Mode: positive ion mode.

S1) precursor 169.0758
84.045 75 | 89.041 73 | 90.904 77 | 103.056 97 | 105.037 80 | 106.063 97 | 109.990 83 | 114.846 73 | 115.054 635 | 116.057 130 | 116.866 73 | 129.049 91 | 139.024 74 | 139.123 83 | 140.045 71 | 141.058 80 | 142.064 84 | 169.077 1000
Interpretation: Ion C11H9N2+, likely [M+H]+ of C11H8N2; structure open. tR 2.8 min.

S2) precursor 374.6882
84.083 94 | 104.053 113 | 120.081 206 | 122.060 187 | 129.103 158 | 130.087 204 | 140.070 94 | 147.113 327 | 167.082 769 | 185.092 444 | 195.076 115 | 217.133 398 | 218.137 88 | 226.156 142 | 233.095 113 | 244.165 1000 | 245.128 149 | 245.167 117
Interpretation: Small ions: 84.083 C5H10N+. No confident formula. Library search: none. tR 3.9 min.

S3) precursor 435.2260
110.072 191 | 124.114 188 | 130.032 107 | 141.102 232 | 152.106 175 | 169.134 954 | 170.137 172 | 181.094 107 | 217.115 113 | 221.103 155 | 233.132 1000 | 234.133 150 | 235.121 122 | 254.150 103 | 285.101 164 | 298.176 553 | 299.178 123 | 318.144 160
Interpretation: Small ions: 124.114 C8H14N+. No confident formula. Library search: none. tR 3.6 min.

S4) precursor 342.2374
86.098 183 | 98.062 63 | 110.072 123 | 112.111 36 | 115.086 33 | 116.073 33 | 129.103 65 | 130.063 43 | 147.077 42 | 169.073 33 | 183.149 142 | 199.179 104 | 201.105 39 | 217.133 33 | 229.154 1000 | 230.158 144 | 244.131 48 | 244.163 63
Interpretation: Likely diprotin A, CCC(C)C(N)C(=O)N1CCCC1C(=O)NC(C(=O)O)C(C)CC or a close isomer (C17H31N3O4, [M+H]+). Confidence 0.73. tR 4.0 min.
Candidates for C17H31N3O4 [M+H]+, with the chance of each: diprotin A, CCC(C)C(N)C(=O)N1CCCC1C(=O)NC(C(=O)O)C(C)CC: 20%; Leu-Pro-Ile, CCC(C)C(NC(=O)C1CCCN1C(=O)C(N)CC(C)C)C(=O)O: 4%; Ile-Ile-Pro, CCC(C)C(N)C(=O)NC(C(=O)N1CCCC1C(=O)O)C(C)CC: 3%; something else: 73%
Assigned peaks: 86.098: C5H12N+; 98.062: C5H8NO+; 110.072: C5H8N3+; 129.103: C6H13N2O+; 147.077: C5H11N2O3+; 183.149: C10H19N2O+; 199.179: C11H23N2O+; 229.154: C11H21N2O3+; 244.131: C10H18N3O4+

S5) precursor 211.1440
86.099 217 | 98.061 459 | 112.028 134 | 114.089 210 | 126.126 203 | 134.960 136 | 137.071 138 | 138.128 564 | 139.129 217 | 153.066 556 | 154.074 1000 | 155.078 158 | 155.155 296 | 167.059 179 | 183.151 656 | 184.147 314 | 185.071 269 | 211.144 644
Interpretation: [M+H]+ of C11H18N2O2; a weak lead is Cyclo(proline-leucine), CC(C)CC1NC(=O)C2CCCN2C1=O or something close to it. tR 3.4 min.

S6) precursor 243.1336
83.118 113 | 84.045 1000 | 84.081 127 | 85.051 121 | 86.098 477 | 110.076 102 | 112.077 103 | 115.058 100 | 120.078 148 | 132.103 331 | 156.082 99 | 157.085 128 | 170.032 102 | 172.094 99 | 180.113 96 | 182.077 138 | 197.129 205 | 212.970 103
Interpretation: Tentative composition C11H19N2O4+. Confidence 0.82. tR 3.2 min.
Candidates for C11H18N2O4 [M+H]+, with the chance of each: Pyroglutamylleucine, CC(C)CC(NC(=O)C1CCC(=O)N1)C(=O)O: 18%; something else: 82%
Assigned peaks: 84.045: C4H6NO+; 84.081: C5H10N+; 86.098: C5H12N+; 112.077: C6H10NO+; 132.103: C6H14NO2+; 197.129: C10H17N2O2+

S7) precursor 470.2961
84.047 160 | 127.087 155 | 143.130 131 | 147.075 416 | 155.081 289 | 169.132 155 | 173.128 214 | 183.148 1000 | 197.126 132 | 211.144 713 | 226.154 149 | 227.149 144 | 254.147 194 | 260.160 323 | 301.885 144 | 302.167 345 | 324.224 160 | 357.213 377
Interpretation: Tentative composition C22H40N5O6+. This spectrum alone may not be enough to confirm it. Confidence 0.66. tR 2.9 min.
Assigned peaks: 84.047: C4H6NO+; 127.087: C6H11N2O+; 143.130: C6H15N4+; 155.081: C7H11N2O2+; 173.128: C8H17N2O2+; 197.126: C5H17N4O4+; 211.144: C11H19N2O2+; 227.149: C10H19N4O2+; 254.147: C7H20N5O5+; 260.160: C11H22N3O4+; 324.224: C12H30N5O5+; 357.213: C16H29N4O5+

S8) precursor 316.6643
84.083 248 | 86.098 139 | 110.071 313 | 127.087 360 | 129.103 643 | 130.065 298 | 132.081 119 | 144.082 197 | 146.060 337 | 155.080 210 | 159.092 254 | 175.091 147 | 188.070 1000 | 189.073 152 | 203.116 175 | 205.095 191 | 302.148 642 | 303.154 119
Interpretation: Small ions: 86.098 C5H12N+. No confident formula. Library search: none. tR 3.9 min.

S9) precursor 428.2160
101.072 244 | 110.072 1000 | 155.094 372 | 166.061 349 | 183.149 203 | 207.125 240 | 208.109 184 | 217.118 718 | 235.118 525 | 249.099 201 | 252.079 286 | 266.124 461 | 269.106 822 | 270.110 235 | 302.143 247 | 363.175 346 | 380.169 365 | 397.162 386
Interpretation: Small ions: 101.072 C4H9N2O+. No confident formula. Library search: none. tR 3.6 min.

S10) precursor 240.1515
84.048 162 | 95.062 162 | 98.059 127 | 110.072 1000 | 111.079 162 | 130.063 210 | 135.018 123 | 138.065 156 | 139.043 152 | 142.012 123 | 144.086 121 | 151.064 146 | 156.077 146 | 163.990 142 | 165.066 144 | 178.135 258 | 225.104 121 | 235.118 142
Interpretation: Small ions: 95.062 C5H7N2+. No confident formula. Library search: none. tR 2.7 min.

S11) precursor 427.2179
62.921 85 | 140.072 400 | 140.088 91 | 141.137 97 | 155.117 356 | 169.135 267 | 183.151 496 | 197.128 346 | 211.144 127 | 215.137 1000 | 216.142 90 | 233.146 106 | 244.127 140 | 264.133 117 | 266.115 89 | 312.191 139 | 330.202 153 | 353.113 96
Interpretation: Tentative composition C19H31N4O7+. This scan alone may not settle the call. Confidence 0.78. tR 2.7 min.
Assigned peaks: 140.072: C7H10NO2+; 141.137: C8H17N2+; 155.117: C8H15N2O+; 169.135: C9H17N2O+; 183.151: C10H19N2O+; 197.128: C10H17N2O2+; 211.144: C11H19N2O2+; 244.127: C10H18N3O4+; 264.133: C13H18N3O3+; 266.115: C12H16N3O4+; 312.191: C15H26N3O4+; 330.202: C15H28N3O5+

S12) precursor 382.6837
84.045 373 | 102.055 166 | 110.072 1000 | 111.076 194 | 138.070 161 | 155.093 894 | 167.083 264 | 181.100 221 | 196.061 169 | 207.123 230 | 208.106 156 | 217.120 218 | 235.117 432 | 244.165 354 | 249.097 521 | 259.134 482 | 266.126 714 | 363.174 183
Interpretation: Small ions: 102.055 C4H8NO2+. No confident formula. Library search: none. tR 3.1 min.

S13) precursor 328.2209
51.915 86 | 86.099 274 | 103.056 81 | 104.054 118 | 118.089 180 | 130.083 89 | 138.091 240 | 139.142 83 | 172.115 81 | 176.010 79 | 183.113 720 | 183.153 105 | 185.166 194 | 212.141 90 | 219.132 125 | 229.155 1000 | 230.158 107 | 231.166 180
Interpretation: Ion C16H30N3O4+, likely [M+H]+ of C16H29N3O4; structure open. This scan alone may not settle the call. Confidence 0.76. tR 3.4 min.
Candidates for C16H29N3O4 [M+H]+, with the chance of each: CCC(C)C(NC(=O)C1CCCN1C(=O)C(N)C(C)C)C(=O)O: 25%; Diprotin B, CC(C)CC(NC(=O)C1CCCN1C(=O)C(N)C(C)C)C(=O)O: 19%; Val-Leu-Pro, CC(C)CC(NC(=O)C(N)C(C)C)C(=O)N1CCCC1C(=O)O: 3%; CC(C)C(N)C(=O)N1CCC(C(=O)NC(C(=O)O)C(C)C)CC1: 3%; something else: 50%
Assigned peaks: 103.056: C8H7+; 138.091: C8H12NO+; 183.113: C9H15N2O2+; 185.166: C10H21N2O+; 212.141: C10H18N3O2+; 229.155: C11H21N2O3+

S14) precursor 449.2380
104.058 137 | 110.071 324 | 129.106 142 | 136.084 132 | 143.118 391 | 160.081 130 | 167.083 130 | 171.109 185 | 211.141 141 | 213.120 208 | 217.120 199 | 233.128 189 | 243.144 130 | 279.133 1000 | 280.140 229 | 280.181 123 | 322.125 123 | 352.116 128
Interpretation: Ion C22H33N4O6+, likely [M+H]+ of C22H32N4O6; structure open. This scan alone may not settle the call. Confidence 0.93. tR 3.4 min.
Candidates for C22H32N4O6 [M+H]+, with the chance of each: CCC(C)C(NC(=O)CN)C(=O)N1CCCC1C(=O)NC(Cc1ccc(O)cc1)C(=O)O (in silico): 15%; CC(N)C(=O)NC(C(=O)N1CCCC1C(=O)NC(Cc1ccc(O)cc1)C(=O)O)C(C)C (in silico): 3%; something else: 82%
Assigned peaks: 110.071: C5H8N3+; 143.118: C7H15N2O+; 167.083: C8H11N2O2+; 211.141: C6H19N4O4+; 213.120: C5H17N4O5+; 217.120: C9H17N2O4+; 233.128: C13H17N2O2+; 243.144: C10H19N4O3+; 280.181: C18H22N3+

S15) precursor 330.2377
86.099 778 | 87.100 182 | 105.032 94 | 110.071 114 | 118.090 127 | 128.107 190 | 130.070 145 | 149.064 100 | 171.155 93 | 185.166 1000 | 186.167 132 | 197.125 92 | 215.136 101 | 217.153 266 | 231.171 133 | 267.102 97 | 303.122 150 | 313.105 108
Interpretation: Composition C16H32N3O4+; not identified further. This scan alone may not settle the call. Much of the strong signal is not assigned to this ion. tR 3.7 min.

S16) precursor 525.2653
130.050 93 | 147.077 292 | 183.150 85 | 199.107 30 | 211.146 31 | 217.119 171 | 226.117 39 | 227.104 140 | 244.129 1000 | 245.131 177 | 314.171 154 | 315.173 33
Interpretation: Tentative composition C23H37N6O8+. Confidence 0.53. tR 3.6 min.
Assigned peaks: 130.050: C5H8NO3+; 147.077: C5H11N2O3+; 183.150: C10H19N2O+

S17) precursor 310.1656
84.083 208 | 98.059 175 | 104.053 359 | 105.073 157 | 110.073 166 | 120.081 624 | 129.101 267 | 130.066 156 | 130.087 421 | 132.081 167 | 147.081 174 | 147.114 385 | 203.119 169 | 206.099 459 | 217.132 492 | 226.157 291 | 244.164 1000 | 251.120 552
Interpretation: Small ions: 84.083 C5H10N+. No confident formula. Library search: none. tR 3.9 min.

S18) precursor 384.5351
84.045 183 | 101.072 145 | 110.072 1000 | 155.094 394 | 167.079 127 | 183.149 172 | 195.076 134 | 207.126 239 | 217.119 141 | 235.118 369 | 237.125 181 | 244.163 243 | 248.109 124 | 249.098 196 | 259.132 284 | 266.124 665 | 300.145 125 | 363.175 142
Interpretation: Small ions: 101.072 C4H9N2O+, 84.045 C4H6NO+. No confident formula. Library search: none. tR 3.1 min.

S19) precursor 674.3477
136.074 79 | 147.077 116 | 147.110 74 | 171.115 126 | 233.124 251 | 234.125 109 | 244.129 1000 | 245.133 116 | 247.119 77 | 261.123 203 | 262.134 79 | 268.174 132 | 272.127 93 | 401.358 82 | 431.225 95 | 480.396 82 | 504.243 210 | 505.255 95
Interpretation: Ion C32H48N7O9+, likely [M+H]+ of C32H47N7O9; structure open. This scan alone may not settle the call. Confidence 0.81. tR 3.1 min.
Candidates for C32H47N7O9 [M+H]+, with the chance of each: CC(N)C(=O)NC(C(=O)N1CCCC1C(=O)NC(Cc1ccc(O)cc1)C(=O)N1CCCC1C(=O)NC(CCC(N)=O)C(=O)O)C(C)C: 42%; something else: 58%
Assigned peaks: 147.077: C5H11N2O3+; 171.115: C8H15N2O2+; 233.124: C8H17N4O4+; 262.134: C17H16N3+

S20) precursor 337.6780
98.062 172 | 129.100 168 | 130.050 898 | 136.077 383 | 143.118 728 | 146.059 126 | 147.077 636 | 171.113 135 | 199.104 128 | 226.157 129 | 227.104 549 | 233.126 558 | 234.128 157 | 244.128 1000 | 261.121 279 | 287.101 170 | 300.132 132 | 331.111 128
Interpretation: Small ions: 98.062 C5H8NO+. No confident formula. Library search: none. tR 3.5 min.

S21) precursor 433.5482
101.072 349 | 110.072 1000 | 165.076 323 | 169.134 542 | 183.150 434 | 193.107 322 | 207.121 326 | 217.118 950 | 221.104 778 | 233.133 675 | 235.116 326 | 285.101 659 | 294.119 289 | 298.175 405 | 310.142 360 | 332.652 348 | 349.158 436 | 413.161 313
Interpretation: Small ions: 101.072 C4H9N2O+. No confident formula. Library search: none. tR 3.4 min.

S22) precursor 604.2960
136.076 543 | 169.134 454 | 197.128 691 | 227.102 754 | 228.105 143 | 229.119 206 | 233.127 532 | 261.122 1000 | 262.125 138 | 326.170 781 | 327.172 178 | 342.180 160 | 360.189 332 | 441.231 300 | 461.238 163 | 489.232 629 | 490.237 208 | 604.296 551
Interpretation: Likely beta-casochemotide-1, CC(C)C(NC(=O)C1CCCN1C(=O)C(N)Cc1ccc(O)cc1)C(=O)NC(CCC(=O)O)C(=O)N1CCCC1C(=O)O or a close isomer (C29H41N5O9, [M+H]+). Confidence 0.73. tR 3.7 min.
Candidates for C29H41N5O9 [M+H]+, with the chance of each: beta-casochemotide-1, CC(C)C(NC(=O)C1CCCN1C(=O)C(N)Cc1ccc(O)cc1)C(=O)NC(CCC(=O)O)C(=O)N1CCCC1C(=O)O: 73%; something else: 27%
Assigned peaks: 136.076: C8H10NO+; 169.134: C9H17N2O+; 197.128: C10H17N2O2+; 227.102: C10H15N2O4+; 229.119: C10H17N2O4+; 461.238: C23H33N4O6+; 489.232: C24H33N4O7+; 604.296: C29H42N5O9+ (precursor)

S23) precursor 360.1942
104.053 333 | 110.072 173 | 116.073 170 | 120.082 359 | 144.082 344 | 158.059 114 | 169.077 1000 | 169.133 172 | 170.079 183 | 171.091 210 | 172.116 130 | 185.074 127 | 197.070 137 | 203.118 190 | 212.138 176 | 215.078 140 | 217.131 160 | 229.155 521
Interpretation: Ion C16H30N3O4S+, likely [M+H]+ of C16H29N3O4S; structure open. This scan alone may not settle the call. Confidence 0.87. tR 3.8 min.
Candidates for C16H29N3O4S [M+H]+, with the chance of each: Met-Pro-Ile, CCC(C)C(NC(=O)C1CCCN1C(=O)C(N)CCSC)C(=O)O: 21%; Met-Pro-Leu, CSCCC(N)C(=O)N1CCCC1C(=O)NC(CC(C)C)C(=O)O: 17%; something else: 62%
Assigned peaks: 104.053: C4H10NS+; 110.072: C5H8N3+; 116.073: C5H10NO2+; 120.082: C8H10N+; 144.082: C10H10N+; 158.059: C10H8NO+; 169.077: C11H9N2+; 169.133: C9H17N2O+; 171.091: C11H11N2+; 172.116: C9H18NS+; 185.074: C8H13N2OS+; 197.070: C12H9N2O+; 212.138: C10H18N3O2+; 229.155: C11H21N2O3+

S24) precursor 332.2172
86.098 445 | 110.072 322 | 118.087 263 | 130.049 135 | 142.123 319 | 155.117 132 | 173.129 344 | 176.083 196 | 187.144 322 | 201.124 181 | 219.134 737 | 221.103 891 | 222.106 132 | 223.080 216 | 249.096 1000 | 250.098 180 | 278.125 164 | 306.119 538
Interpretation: Ion C15H30N3O5+, likely [M+H]+ of C15H29N3O5; structure open. Confidence 0.97. tR 3.3 min.
Assigned peaks: 86.098: C5H12N+; 110.072: C5H8N3+; 118.087: C5H12NO2+; 130.049: C5H8NO3+; 142.123: C8H16NO+; 155.117: C8H15N2O+; 173.129: C8H17N2O2+; 176.083: C9H10N3O+; 187.144: C9H19N2O2+; 201.124: C9H17N2O3+; 219.134: C9H19N2O4+

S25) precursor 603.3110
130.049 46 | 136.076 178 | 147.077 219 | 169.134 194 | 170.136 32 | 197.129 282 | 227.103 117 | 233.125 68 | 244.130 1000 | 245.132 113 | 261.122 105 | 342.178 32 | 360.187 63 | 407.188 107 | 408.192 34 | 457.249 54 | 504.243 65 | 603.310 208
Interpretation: Likely CC(C)C(N)C(=O)N1CCCC1C(=O)NC(Cc1ccc(O)cc1)C(=O)N1CCCC1C(=O)NC(CCC(N)=O)C(=O)O or a close isomer (C29H42N6O8, [M+H]+). Confidence 0.77. tR 3.4 min.
Candidates for C29H42N6O8 [M+H]+, with the chance of each: CC(C)C(N)C(=O)N1CCCC1C(=O)NC(Cc1ccc(O)cc1)C(=O)N1CCCC1C(=O)NC(CCC(N)=O)C(=O)O: 77%; something else: 23%
Assigned peaks: 130.049: C5H8NO3+; 136.076: C8H10NO+; 147.077: C5H11N2O3+; 169.134: C9H17N2O+; 197.129: C10H17N2O2+; 233.125: C8H17N4O4+; 244.130: C10H18N3O4+; 360.187: C14H26N5O6+; 457.249: C24H33N4O5+; 504.243: C24H34N5O7+; 603.310: C29H43N6O8+ (precursor)

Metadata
Instrument: maxis
Preparation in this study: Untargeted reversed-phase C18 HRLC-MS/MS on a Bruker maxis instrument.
Run type: medium control
Medium: CA-MHB
Dataset: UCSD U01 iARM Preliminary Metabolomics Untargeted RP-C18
